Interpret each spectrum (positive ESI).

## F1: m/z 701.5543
701.564 = 359 precursor / 262.246 = 41 / 185.079 = 74 / 184.073 = 1000 C5H15NO4P+
Which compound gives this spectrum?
Tentatively the lipid SM 34:2;O2 (C39H77N2O6P, [M+H]+). A better scan would help confirm this. (p = 0.69). Observed at 9.2 min.

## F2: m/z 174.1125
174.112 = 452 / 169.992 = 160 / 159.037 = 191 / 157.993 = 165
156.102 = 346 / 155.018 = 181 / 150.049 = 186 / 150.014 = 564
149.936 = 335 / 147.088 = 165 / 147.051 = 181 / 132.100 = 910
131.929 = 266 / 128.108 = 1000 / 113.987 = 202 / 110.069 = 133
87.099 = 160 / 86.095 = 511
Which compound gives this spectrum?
Likely formula C8H15NO3 ([M+H]+, ion C8H16NO3+). Much of the strong signal is not assigned to this ion. Observed at 2.0 min.

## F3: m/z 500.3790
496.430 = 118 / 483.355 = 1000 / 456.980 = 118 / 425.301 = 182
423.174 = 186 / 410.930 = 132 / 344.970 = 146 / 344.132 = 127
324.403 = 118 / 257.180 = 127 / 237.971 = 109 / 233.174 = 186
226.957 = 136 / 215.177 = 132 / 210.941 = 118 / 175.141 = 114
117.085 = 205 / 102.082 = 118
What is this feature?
Neutral losses: NH3 to 483.355. Formula: undetermined. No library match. Observed at 2.8 min.

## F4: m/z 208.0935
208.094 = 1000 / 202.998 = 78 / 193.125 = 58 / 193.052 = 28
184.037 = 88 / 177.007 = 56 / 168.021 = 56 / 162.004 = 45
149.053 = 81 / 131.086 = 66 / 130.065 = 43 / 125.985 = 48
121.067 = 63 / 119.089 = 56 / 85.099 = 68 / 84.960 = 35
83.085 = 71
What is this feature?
Tentative composition C9H15NNaO3+. This ion alone may not settle the call. Observed at 2.0 min.

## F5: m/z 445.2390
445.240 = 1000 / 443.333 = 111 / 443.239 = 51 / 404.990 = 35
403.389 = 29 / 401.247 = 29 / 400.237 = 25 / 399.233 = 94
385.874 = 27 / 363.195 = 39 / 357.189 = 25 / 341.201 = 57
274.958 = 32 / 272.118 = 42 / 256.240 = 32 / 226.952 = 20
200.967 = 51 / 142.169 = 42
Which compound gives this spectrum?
Neutral losses: CO2 to 401.247, CH2O2 to 399.233. Formula: undetermined. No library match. Observed at 13.7 min.

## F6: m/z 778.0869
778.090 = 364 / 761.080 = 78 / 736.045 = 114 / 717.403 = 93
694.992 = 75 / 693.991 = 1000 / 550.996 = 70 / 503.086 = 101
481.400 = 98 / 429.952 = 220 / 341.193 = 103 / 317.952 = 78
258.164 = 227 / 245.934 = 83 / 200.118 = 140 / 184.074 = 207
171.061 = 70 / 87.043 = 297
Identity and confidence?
Neutral losses: C3H6 to 736.045. Small ions: 87.043 C4H7O2+. Formula: undetermined. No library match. Observed at 10.8 min.

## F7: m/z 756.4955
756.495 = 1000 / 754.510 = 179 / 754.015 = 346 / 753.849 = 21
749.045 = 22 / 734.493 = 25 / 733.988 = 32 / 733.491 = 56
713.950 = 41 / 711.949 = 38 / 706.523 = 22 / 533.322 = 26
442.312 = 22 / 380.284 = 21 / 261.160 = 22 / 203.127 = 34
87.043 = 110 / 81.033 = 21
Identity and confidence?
Small ions: 87.043 C4H7O2+. Formula: undetermined. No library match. Observed at 10.2 min.

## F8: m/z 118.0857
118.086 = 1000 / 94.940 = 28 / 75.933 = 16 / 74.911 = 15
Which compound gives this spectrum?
Tentative composition C5H12NO2+. Observed at 7.3 min.

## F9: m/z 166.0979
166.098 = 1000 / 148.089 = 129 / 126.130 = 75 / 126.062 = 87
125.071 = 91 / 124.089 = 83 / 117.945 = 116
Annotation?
Tentative composition C8H12N3O+. Observed at 12.8 min.

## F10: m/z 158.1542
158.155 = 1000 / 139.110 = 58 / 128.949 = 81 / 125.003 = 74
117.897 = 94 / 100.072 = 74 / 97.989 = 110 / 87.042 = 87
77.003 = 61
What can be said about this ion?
Tentative composition C9H20NO+. Observed at 2.9 min.

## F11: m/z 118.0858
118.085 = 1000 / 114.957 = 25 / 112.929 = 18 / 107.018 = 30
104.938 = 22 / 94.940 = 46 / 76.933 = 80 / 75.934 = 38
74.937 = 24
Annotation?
Tentative composition C5H12NO2+. A better scan would help confirm this. Observed at 14.7 min.

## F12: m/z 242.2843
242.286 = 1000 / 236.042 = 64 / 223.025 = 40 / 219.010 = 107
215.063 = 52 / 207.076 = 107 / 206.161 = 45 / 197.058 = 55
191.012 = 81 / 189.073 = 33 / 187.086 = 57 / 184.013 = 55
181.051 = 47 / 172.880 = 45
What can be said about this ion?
Tentative composition C16H36N+. Observed at 2.9 min.

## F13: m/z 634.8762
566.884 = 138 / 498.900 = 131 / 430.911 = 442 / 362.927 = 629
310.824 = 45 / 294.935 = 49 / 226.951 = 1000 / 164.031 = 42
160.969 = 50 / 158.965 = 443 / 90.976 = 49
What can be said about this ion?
Reads as inorganic or metal-containing ion. (p = 0.80). Observed at 14.6 min.

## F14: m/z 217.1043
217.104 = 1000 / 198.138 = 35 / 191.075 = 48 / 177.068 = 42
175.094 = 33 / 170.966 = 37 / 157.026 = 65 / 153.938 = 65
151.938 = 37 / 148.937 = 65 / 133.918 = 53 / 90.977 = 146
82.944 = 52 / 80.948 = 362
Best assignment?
Reads as inorganic or metal-containing ion. (p = 0.80). Observed at 14.4 min.

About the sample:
Organism or sample type: Mus musculus
MS platform: maXis
Material: fluid
Treatment: saline, no Streptococcus
Title: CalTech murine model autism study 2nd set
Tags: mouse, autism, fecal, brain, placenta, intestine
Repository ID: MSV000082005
